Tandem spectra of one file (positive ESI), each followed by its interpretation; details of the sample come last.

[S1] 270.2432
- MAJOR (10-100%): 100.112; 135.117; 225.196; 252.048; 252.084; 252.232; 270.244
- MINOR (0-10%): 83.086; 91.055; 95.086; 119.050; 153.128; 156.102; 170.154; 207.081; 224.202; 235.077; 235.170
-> Ion formula C16H32NO2+; adduct and structure open. Eluted at 251 s.

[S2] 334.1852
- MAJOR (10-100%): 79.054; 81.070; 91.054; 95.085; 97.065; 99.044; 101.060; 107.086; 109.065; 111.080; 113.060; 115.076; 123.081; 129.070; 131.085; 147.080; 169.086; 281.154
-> Likely formula C15H24O7 ([M+NH4]+, ion C15H28NO7+). Eluted at 264 s.
Peak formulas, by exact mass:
m/z 169.086 C9H13O3+
m/z 147.080 C10H11O+
m/z 131.085 C10H11+
m/z 129.070 C10H9+
m/z 115.076 C6H11O2+
m/z 113.060 C6H9O2+
m/z 111.080 C7H11O+
m/z 109.065 C7H9O+
m/z 107.086 C8H11+
m/z 101.060 C5H9O2+
m/z 99.044 C5H7O2+
m/z 97.065 C6H9O+
m/z 95.085 C7H11+
m/z 91.054 C7H7+
m/z 81.070 C6H9+
m/z 79.054 C6H7+

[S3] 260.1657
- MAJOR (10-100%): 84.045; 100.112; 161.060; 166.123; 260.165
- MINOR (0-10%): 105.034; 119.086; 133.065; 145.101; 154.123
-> Best ion formula, uncertain: C16H22NO2+. Eluted at 250 s.
Peak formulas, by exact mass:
m/z 260.165 C16H22NO2+ (precursor)
m/z 166.123 C10H16NO+ loss of C6H6O
m/z 161.060 C10H9O2+ loss of C6H13N
m/z 154.123 C9H16NO+
m/z 145.101 C11H13+
m/z 133.065 C9H9O+
m/z 119.086 C9H11+
m/z 105.034 C7H5O+
m/z 100.112 C6H14N+
m/z 84.045 C4H6NO+

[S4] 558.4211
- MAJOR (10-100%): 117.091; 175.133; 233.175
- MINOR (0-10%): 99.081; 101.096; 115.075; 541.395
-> [M+NH4]+ of C27H56O10; best candidate, uncertain: PPG (9), CC(O)COC(C)COC(C)COC(C)COC(C)COC(C)COC(C)COC(C)COC(C)CO. Eluted at 250 s.
Peak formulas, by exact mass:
m/z 541.395 C27H57O10+ loss of NH3
m/z 233.175 C12H25O4+
m/z 175.133 C9H19O3+
m/z 117.091 C6H13O2+
m/z 115.075 C6H11O2+
m/z 99.081 C6H11O+
Candidates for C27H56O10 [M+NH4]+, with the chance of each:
PPG (9), CC(O)COC(C)COC(C)COC(C)COC(C)COC(C)COC(C)COC(C)COC(C)CO: 0.67
none of these: 0.33

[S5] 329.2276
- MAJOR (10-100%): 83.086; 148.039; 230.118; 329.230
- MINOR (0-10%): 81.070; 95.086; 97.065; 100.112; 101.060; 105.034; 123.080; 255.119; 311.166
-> Fragments with one fitting formula: 100.112 C6H14N+, 97.065 C6H9O+, 83.086 C6H11+. Formula: undetermined. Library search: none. Eluted at 265 s.

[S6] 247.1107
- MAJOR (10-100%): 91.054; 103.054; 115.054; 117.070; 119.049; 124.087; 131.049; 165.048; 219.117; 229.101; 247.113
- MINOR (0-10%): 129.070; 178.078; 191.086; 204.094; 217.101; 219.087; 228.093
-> Likely formula C18H14O ([M+H]+, ion C18H15O+). Eluted at 265 s.
Peak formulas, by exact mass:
m/z 247.113 C18H15O+ (precursor)
m/z 229.101 C18H13+ loss of H2O
m/z 219.117 C17H15+ loss of CO
m/z 217.101 C17H13+ loss of CH2O
m/z 191.086 C15H11+ loss of C3H4O
m/z 131.049 C9H7O+
m/z 129.070 C10H9+
m/z 119.049 C8H7O+
m/z 117.070 C9H9+
m/z 115.054 C9H7+
m/z 103.054 C8H7+
m/z 91.054 C7H7+

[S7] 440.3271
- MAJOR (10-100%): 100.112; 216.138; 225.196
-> Best ion formula, uncertain: C27H42N3O2+. Eluted at 252 s.
Peak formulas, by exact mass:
m/z 225.196 C13H25N2O+
m/z 216.138 C14H18NO+
m/z 100.112 C6H14N+

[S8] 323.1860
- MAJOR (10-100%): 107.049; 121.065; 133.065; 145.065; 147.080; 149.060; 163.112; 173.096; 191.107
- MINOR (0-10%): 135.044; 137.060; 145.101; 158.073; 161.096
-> Likely formula C18H26O5 ([M+H]+, ion C18H27O5+). Eluted at 248 s.
Peak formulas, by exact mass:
m/z 191.107 C12H15O2+
m/z 173.096 C12H13O+
m/z 163.112 C11H15O+
m/z 149.060 C9H9O2+
m/z 147.080 C10H11O+
m/z 145.101 C11H13+
m/z 145.065 C10H9O+
m/z 137.060 C8H9O2+
m/z 133.065 C9H9O+
m/z 121.065 C8H9O+
m/z 107.049 C7H7O+

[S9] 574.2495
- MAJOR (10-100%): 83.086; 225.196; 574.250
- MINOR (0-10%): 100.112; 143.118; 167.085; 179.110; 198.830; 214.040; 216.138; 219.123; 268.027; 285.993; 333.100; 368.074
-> Fragments with one fitting formula: 100.112 C6H14N+, 83.086 C6H11+. Formula: undetermined. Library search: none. Eluted at 252 s.

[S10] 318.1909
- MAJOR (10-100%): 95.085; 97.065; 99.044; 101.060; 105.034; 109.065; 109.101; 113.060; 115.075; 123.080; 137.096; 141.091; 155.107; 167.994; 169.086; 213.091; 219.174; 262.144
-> Likely formula C15H24O6 ([M+NH4]+, ion C15H28NO6+). Eluted at 267 s.
Peak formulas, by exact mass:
m/z 169.086 C9H13O3+
m/z 155.107 C9H15O2+
m/z 141.091 C8H13O2+
m/z 137.096 C9H13O+
m/z 115.075 C6H11O2+
m/z 113.060 C6H9O2+
m/z 109.101 C8H13+
m/z 109.065 C7H9O+
m/z 105.034 C7H5O+
m/z 101.060 C5H9O2+
m/z 99.044 C5H7O2+
m/z 97.065 C6H9O+
m/z 95.085 C7H11+

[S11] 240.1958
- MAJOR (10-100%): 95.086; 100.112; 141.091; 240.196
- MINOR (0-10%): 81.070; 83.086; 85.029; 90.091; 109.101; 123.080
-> Likely formula C14H25NO2 ([M+H]+, ion C14H26NO2+). Eluted at 249 s.
Peak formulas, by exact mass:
m/z 240.196 C14H26NO2+ (precursor)
m/z 141.091 C8H13O2+ loss of C6H13N
m/z 100.112 C6H14N+
m/z 95.086 C7H11+
m/z 90.091 C4H12NO+
m/z 85.029 C4H5O2+
m/z 81.070 C6H9+

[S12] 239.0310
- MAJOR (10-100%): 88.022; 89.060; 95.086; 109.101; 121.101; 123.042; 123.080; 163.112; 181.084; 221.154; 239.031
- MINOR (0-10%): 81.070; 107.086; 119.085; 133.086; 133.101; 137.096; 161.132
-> Fragments with one fitting formula: 89.060 C4H9O2+, 81.070 C6H9+. Often a marker: 89.060 (polyethylene glycol unit); isomers are possible. Formula: undetermined. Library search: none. Eluted at 256 s.

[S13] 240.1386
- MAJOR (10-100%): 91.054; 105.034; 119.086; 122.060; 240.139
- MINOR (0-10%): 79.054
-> [M+H]+ of C16H17NO, probably N-[(2R)-1-phenylpropan-2-yl]benzamide, CC(Cc1ccccc1)NC(=O)c1ccccc1. Eluted at 260 s.
Peak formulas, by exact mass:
m/z 240.139 C16H18NO+ (precursor)
m/z 122.060 C7H8NO+ (piece *NC(=O)c1ccccc1)
m/z 119.086 C9H11+ (piece *C(C)Cc1ccccc1)
m/z 105.034 C7H5O+ benzoyl
m/z 91.054 C7H7+ benzyl/tropylium
m/z 79.054 C6H7+ (piece *c1ccccc1)
Candidates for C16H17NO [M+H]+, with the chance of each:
N-[(2R)-1-phenylpropan-2-yl]benzamide, CC(Cc1ccccc1)NC(=O)c1ccccc1: 0.70
none of these: 0.30

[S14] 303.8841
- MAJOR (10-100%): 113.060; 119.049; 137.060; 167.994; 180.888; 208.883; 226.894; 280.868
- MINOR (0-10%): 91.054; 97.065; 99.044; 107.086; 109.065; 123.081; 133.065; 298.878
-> Reads as inorganic or metal-containing ion. A better scan would help confirm this. Eluted at 258 s.

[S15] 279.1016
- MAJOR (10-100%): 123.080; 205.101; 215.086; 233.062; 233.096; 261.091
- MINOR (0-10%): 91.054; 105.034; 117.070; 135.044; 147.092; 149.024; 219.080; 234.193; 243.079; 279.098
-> Likely formula C18H14O3 ([M+H]+, ion C18H15O3+). Eluted at 260 s.
Peak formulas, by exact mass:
m/z 261.091 C18H13O2+ loss of H2O
m/z 233.096 C17H13O+ loss of CH2O2
m/z 219.080 C16H11O+ loss of C2H4O2
m/z 215.086 C17H11+ loss of CH2O2 + H2O
m/z 205.101 C16H13+ loss of C2H2O3
m/z 149.024 C8H5O3+
m/z 135.044 C8H7O2+
m/z 91.054 C7H7+

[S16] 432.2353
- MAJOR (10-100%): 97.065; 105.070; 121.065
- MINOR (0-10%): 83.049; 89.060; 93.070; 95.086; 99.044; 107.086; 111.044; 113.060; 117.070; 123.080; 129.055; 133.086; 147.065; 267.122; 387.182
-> Fragments with one fitting formula: 129.055 C6H9O3+, 121.065 C8H9O+, 117.070 C9H9+, 113.060 C6H9O2+, 111.044 C6H7O2+, 105.070 C8H9+, 97.065 C6H9O+. Tentative formulas, best first: C19H34N3O8+ (96% of fragment height). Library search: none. Eluted at 267 s.

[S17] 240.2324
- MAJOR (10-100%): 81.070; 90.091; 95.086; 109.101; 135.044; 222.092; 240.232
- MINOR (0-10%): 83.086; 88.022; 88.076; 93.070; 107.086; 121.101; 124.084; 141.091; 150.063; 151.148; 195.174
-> Likely formula C15H29NO ([M+H]+, ion C15H30NO+). Eluted at 247 s.
Peak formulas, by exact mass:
m/z 240.232 C15H30NO+ (precursor)
m/z 195.174 C13H23O+ loss of C2H7N
m/z 151.148 C11H19+ loss of C4H11NO
m/z 121.101 C9H13+
m/z 109.101 C8H13+
m/z 95.086 C7H11+
m/z 93.070 C7H9+
m/z 90.091 C4H12NO+
m/z 81.070 C6H9+

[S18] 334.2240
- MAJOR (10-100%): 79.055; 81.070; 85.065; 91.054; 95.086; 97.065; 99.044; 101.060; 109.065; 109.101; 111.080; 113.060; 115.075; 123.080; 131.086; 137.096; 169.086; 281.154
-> Likely formula C16H28O6 ([M+NH4]+, ion C16H32NO6+). Eluted at 267 s.
Peak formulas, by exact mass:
m/z 169.086 C9H13O3+
m/z 137.096 C9H13O+
m/z 131.086 C10H11+
m/z 115.075 C6H11O2+
m/z 113.060 C6H9O2+
m/z 111.080 C7H11O+
m/z 109.101 C8H13+
m/z 109.065 C7H9O+
m/z 101.060 C5H9O2+
m/z 99.044 C5H7O2+
m/z 97.065 C6H9O+
m/z 95.086 C7H11+
m/z 91.054 C7H7+
m/z 85.065 C5H9O+
m/z 81.070 C6H9+
m/z 79.055 C6H7+

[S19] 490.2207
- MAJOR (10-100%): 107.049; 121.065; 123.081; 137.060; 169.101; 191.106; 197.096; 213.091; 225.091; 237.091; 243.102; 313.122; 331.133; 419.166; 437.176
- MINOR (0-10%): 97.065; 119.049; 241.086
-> Likely formula C29H28O6 ([M+NH4]+, ion C29H32NO6+). Eluted at 262 s.
Peak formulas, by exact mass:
m/z 437.176 C29H25O4+ loss of 2 H2O + NH3
m/z 419.166 C29H23O3+ loss of H9NO3
m/z 331.133 C22H19O3+
m/z 313.122 C22H17O2+
m/z 243.102 C15H15O3+
m/z 241.086 C15H13O3+
m/z 237.091 C16H13O2+
m/z 225.091 C15H13O2+
m/z 213.091 C14H13O2+
m/z 197.096 C14H13O+
m/z 191.106 C12H15O2+
m/z 169.101 C13H13+
m/z 137.060 C8H9O2+
m/z 121.065 C8H9O+
m/z 119.049 C8H7O+
m/z 107.049 C7H7O+
m/z 97.065 C6H9O+

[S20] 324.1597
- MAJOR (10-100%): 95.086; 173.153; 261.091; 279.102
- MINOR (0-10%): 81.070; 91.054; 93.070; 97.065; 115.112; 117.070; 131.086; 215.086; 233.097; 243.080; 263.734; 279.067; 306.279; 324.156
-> Best ion formula, uncertain: C20H22NO3+. Eluted at 268 s.
Peak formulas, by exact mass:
m/z 279.102 C18H15O3+ loss of C2H7N
m/z 261.091 C18H13O2+ loss of C2H9NO
m/z 243.080 C18H11O+ loss of C2H11NO2
m/z 233.097 C17H13O+ loss of C3H9NO2
m/z 215.086 C17H11+
m/z 131.086 C10H11+
m/z 117.070 C9H9+
m/z 115.112 C7H15O+
m/z 97.065 C6H9O+
m/z 95.086 C7H11+
m/z 93.070 C7H9+
m/z 91.054 C7H7+
m/z 81.070 C6H9+

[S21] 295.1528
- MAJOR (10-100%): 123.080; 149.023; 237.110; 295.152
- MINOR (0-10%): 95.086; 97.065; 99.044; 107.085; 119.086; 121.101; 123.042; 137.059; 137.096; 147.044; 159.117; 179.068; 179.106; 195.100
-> Best ion formula, uncertain: C14H24NaO5+. A better scan would help confirm this. Eluted at 264 s.

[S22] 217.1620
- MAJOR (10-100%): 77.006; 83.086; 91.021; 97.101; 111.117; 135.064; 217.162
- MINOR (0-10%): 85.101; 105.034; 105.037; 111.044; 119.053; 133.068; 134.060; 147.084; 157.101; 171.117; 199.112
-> Best ion formula, uncertain: C12H25OS+. Eluted at 261 s.
Peak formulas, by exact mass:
m/z 217.162 C12H25OS+ (precursor)
m/z 147.084 C7H15OS+ loss of C5H10
m/z 133.068 C6H13OS+ loss of C6H12
m/z 119.053 C5H11OS+ loss of C7H14
m/z 111.117 C8H15+
m/z 105.037 C4H9OS+
m/z 97.101 C7H13+
m/z 91.021 C3H7OS+
m/z 85.101 C6H13+
m/z 83.086 C6H11+
m/z 77.006 C2H5OS+

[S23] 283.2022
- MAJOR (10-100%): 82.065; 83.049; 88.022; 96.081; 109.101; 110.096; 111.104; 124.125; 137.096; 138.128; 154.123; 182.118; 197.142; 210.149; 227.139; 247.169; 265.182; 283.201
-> Best ion formula, uncertain: C18H28NaO+. Another ion of the same compound would help confirm this. Some main peaks are unassigned, so the spectrum may be mixed. Eluted at 259 s.

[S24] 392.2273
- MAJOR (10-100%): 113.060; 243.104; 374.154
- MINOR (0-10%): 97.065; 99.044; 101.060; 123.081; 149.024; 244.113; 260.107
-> Fragments with one fitting formula: 113.060 C6H9O2+, 97.065 C6H9O+. Formula: undetermined. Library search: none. Eluted at 253 s.

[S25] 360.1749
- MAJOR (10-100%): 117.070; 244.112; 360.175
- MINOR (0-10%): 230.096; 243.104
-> Likely formula C27H21N ([M+H]+, ion C27H22N+). Eluted at 264 s.
Peak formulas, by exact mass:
m/z 360.175 C27H22N+ (precursor)
m/z 244.112 C18H14N+
m/z 230.096 C17H12N+
m/z 117.070 C9H9+

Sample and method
Organism: Marinobacter
Acquired on: Q Exactive
Preparation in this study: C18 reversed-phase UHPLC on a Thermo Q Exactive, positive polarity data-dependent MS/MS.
Treatment: iron 3 mM
Project: Bacterial inhibitory zone exp 20190118
